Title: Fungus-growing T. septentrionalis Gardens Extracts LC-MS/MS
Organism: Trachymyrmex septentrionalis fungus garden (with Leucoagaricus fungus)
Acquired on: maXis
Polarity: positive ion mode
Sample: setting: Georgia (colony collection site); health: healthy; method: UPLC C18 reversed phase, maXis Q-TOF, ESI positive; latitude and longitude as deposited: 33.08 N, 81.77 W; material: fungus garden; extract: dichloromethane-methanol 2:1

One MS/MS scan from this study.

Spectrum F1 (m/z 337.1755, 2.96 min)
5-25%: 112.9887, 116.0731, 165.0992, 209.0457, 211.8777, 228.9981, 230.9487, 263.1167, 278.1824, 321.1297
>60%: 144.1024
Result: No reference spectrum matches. Ranked ion formulas (unconfirmed): C17H25N2O5+ (44% of fragment height).
